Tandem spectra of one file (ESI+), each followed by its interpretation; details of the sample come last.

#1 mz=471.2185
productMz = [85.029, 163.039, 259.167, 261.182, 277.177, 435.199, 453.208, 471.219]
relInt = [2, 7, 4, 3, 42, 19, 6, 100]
ann = ["C4H5O2+", "C9H7O3+", "C15H24NaO2+", "", "C15H26NaO3+ loss of C6H10O7", "", "", "C21H36NaO10+ precursor"]
Which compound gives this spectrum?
Likely formula C21H36O10 ([M+Na]+, ion C21H36NaO10+). Confidence 0.89. Retention time: 217 s.

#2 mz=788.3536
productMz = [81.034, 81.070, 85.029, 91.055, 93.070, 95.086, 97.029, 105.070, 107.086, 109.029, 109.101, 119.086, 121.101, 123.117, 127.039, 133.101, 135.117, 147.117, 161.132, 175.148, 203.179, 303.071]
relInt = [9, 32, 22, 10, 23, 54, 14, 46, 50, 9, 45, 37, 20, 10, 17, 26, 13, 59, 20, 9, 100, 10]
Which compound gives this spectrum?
Small ions: 161.132 C12H17+, 147.117 C11H15+, 135.117 C10H15+, 133.101 C10H13+, 127.039 C6H7O3+, 123.117 C9H15+, 121.101 C9H13+, 119.086 C9H11+, 109.101 C8H13+, 109.029 C6H5O2+, 107.086 C8H11+, 105.070 C8H9+, 97.029 C5H5O2+, 95.086 C7H11+, 93.070 C7H9+, 91.055 C7H7+, 85.029 C4H5O2+, 81.070 C6H9+, 81.034 C5H5O+. Retention time: 217 s.

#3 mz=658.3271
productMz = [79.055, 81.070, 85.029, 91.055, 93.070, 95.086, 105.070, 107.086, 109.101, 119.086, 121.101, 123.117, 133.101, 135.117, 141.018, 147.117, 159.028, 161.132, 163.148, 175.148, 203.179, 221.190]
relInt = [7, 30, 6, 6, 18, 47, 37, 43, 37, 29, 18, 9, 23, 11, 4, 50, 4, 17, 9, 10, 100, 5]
ann = ["C6H7+", "C6H9+", "C4H5O2+", "C7H7+", "C7H9+", "C7H11+", "C8H9+", "C8H11+", "C8H13+", "C9H11+", "C9H13+", "C9H15+", "C10H13+", "C10H15+", "C6H5O4+", "C11H15+", "C6H7O5+", "C12H17+", "C12H19+", "C13H19+", "C15H23+", "C15H25O+"]
Best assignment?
Tentative composition C28H52NO16+. Confidence 0.50. Retention time: 218 s.

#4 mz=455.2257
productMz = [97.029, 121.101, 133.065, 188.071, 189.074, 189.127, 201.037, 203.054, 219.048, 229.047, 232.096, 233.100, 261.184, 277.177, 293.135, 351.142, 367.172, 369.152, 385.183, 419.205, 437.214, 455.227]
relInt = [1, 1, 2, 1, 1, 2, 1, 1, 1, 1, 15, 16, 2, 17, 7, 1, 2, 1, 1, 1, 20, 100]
ann = ["C5H5O2+", "C9H13+", "C9H9O+", "", "C6H14NaO5+", "C13H17O+", "C6H10NaO6+", "", "C6H12NaO7+", "", "", "C8H18NaO6+", "C15H26NaO2+ loss of C6H10O7", "C15H26NaO3+ loss of C6H10O6", "", "C16H24NaO7+ loss of C5H12O2", "C17H28NaO7+ loss of C4H8O2", "C16H26NaO8+ loss of C5H10O", "C17H30NaO8+ loss of C4H6O", "", "C21H34NaO8+ loss of H2O", "C21H36NaO9+ precursor"]
What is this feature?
Likely formula C21H36O9 ([M+Na]+, ion C21H36NaO9+). A better scan would help confirm this. Confidence 0.83. Retention time: 219 s.

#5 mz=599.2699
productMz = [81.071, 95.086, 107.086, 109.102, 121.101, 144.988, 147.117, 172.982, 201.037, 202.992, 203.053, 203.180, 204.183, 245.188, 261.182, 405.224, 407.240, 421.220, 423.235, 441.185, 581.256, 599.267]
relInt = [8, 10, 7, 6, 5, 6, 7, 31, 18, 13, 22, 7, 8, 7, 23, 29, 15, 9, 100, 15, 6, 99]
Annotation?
Small ions: 147.117 C11H15+, 121.101 C9H13+, 109.102 C8H13+, 95.086 C7H11+. Retention time: 221 s.

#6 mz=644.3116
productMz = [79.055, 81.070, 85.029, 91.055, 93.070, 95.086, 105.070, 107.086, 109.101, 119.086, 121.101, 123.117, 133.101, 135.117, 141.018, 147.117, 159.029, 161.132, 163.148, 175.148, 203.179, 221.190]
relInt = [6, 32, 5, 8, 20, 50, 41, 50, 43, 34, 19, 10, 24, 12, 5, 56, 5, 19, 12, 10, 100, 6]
ann = ["C6H7+", "C6H9+", "C4H5O2+", "C7H7+", "C7H9+", "C7H11+", "C8H9+", "C8H11+", "C8H13+", "C9H11+", "C9H13+", "C9H15+", "C10H13+", "C10H15+", "C6H5O4+", "C11H15+", "C6H7O5+", "C12H17+", "C12H19+", "C13H19+", "C15H23+", "C15H25O+"]
Best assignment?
Tentative composition C27H50NO16+. Another ion of the same compound would help confirm this. Confidence 0.75. Retention time: 221 s.

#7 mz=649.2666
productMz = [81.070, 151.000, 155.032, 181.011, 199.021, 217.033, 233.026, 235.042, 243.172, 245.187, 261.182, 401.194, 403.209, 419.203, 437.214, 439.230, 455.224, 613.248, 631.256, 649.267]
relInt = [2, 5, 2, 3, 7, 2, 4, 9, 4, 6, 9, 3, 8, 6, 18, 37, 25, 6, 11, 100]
ann = ["C6H9+", "C5H4NaO4+", "C5H8NaO4+", "C6H6NaO5+", "C6H8NaO6+", "C6H10NaO7+", "C6H10NaO8+", "C6H12NaO8+", "C15H24NaO+", "C15H26NaO+", "", "", "C21H32NaO6+", "", "C21H34NaO8+", "C21H36NaO8+", "C21H36NaO9+ loss of C6H10O7", "", "C27H44NaO15+ loss of H2O", "C27H46NaO16+ precursor"]
What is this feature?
Likely formula C27H46O16 ([M+Na]+, ion C27H46NaO16+). Confidence 0.71. Retention time: 221 s.

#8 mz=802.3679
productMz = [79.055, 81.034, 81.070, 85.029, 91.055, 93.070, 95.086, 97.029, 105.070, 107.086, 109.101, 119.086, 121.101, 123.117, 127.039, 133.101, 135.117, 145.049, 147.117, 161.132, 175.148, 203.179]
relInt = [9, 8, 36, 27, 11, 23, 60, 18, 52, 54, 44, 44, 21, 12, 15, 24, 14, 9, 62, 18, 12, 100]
ann = ["C6H7+", "C5H5O+", "C6H9+", "C4H5O2+", "C7H7+", "C7H9+", "C7H11+", "C5H5O2+", "C8H9+", "C8H11+", "C8H13+", "C9H11+", "C9H13+", "C9H15+", "C6H7O3+", "C10H13+", "C10H15+", "C6H9O4+", "C11H15+", "C12H17+", "C13H19+", "C15H23+"]
What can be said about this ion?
Tentative composition C34H60NO20+. Another ion of the same compound would help confirm this. Confidence 0.58. Retention time: 222 s.

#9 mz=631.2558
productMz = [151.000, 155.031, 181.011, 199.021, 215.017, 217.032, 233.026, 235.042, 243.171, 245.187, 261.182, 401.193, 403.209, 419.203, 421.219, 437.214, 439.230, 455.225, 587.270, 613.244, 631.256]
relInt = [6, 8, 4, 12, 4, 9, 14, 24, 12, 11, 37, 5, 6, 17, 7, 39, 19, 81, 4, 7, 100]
ann = ["C5H4NaO4+", "C5H8NaO4+", "C6H6NaO5+", "C6H8NaO6+", "C6H8NaO7+", "C6H10NaO7+", "C6H10NaO8+", "C6H12NaO8+", "C15H24NaO+", "C15H26NaO+", "C15H26NaO2+", "C21H30NaO6+", "C21H32NaO6+", "C21H32NaO7+", "C21H34NaO7+", "C21H34NaO8+ loss of C6H10O7", "C21H36NaO8+ loss of C6H8O7", "C21H36NaO9+ loss of C6H8O6", "C26H44NaO13+ loss of CO2", "", "C27H44NaO15+ precursor"]
Best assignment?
Likely formula C27H44O15 ([M+Na]+, ion C27H44NaO15+). Confidence 0.89. Retention time: 222 s.

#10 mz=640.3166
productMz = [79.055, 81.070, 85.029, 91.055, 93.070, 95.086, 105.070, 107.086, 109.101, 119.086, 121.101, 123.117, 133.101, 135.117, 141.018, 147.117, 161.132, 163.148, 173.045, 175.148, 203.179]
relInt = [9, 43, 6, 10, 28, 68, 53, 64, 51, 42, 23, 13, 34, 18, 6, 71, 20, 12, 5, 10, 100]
ann = ["C6H7+", "C6H9+", "C4H5O2+", "C7H7+", "C7H9+", "C7H11+", "C8H9+", "C8H11+", "C8H13+", "C9H11+", "C9H13+", "C9H15+", "C10H13+", "C10H15+", "C6H5O4+", "C11H15+", "C12H17+", "C12H19+", "C7H9O5+", "C13H19+", "C15H23+"]
What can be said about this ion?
Likely formula C28H46O15 ([M+NH4]+, ion C28H50NO15+). Another ion of the same compound would help confirm this. Confidence 0.72. Retention time: 222 s.

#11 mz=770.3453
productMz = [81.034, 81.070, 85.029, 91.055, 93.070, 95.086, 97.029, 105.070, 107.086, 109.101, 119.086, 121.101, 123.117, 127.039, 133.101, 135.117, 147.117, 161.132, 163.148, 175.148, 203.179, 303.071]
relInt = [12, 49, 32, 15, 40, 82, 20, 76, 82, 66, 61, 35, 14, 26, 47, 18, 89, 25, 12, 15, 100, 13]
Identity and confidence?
Small ions: 163.148 C12H19+, 147.117 C11H15+, 135.117 C10H15+, 133.101 C10H13+, 127.039 C6H7O3+, 123.117 C9H15+, 121.101 C9H13+, 119.086 C9H11+, 109.101 C8H13+, 107.086 C8H11+, 105.070 C8H9+, 97.029 C5H5O2+, 95.086 C7H11+, 93.070 C7H9+, 91.055 C7H7+, 85.029 C4H5O2+, 81.070 C6H9+. Retention time: 225 s.

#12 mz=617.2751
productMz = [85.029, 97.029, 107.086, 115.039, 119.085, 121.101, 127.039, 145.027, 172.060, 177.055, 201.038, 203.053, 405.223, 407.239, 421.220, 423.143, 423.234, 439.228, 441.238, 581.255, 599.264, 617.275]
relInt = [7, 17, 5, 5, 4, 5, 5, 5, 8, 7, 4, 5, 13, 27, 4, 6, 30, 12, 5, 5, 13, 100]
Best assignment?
Likely formula C27H46O14 ([M+Na]+, ion C27H46NaO14+). Retention time: 225 s.

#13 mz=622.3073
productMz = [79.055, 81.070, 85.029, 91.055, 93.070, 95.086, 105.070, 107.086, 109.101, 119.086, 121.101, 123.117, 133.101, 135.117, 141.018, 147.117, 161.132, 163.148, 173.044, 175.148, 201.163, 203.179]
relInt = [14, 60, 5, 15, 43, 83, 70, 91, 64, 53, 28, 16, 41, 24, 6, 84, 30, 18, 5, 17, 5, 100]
ann = ["C6H7+", "C6H9+", "C4H5O2+", "C7H7+", "C7H9+", "C7H11+", "C8H9+", "C8H11+", "C8H13+", "C9H11+", "C9H13+", "C9H15+", "C10H13+", "C10H15+", "C6H5O4+", "C11H15+", "C12H17+", "C12H19+", "C7H9O5+", "C13H19+", "C15H21+", "C15H23+"]
Which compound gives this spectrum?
Tentative composition C28H48NO14+. Confidence 0.58. Retention time: 226 s.

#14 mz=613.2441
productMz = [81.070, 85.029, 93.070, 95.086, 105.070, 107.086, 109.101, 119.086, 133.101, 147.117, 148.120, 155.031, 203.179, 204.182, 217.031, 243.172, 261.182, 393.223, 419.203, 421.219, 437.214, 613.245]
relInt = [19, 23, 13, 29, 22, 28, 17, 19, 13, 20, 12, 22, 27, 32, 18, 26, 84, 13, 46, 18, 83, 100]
ann = ["C6H9+", "C4H5O2+", "C7H9+", "C7H11+", "C8H9+", "C8H11+", "C8H13+", "C9H11+", "C10H13+", "C11H15+", "", "C5H8NaO4+", "C15H23+", "", "C6H10NaO7+", "C15H24NaO+", "C15H26NaO2+", "", "C21H32NaO7+ loss of C6H10O7", "C21H34NaO7+ loss of C6H8O7", "C21H34NaO8+ loss of C6H8O6", "C27H42NaO14+ precursor"]
Best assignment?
Likely formula C27H42O14 ([M+Na]+, ion C27H42NaO14+). Confidence 0.76. Retention time: 227 s.

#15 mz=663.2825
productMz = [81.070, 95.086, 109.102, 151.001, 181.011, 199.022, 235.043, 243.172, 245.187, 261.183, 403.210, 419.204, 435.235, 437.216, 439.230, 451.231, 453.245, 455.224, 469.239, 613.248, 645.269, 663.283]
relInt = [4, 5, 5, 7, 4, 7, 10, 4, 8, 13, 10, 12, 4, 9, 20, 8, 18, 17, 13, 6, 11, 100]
ann = ["C6H9+", "C7H11+", "C8H13+", "C5H4NaO4+", "C6H6NaO5+", "C6H8NaO6+", "C6H12NaO8+", "C15H24NaO+", "C15H26NaO+", "C15H26NaO2+", "C21H32NaO6+", "C21H32NaO7+", "C22H36NaO7+", "", "C21H36NaO8+", "C22H36NaO8+", "", "", "", "", "", "C28H48NaO16+ precursor"]
Best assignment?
Tentative composition C28H48NaO16+. Another ion of the same compound would help confirm this. Confidence 0.73. Retention time: 228 s.

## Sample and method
Source: Stachytarpheta cayennensis
Instrument: Q Exactive
Sample metadata: material: plant; method: C18 reverse phase, positive mode, Q Exactive; extract: methanol-water (4:1); latitude and longitude as deposited: 21.59 N, 157.96 W
Data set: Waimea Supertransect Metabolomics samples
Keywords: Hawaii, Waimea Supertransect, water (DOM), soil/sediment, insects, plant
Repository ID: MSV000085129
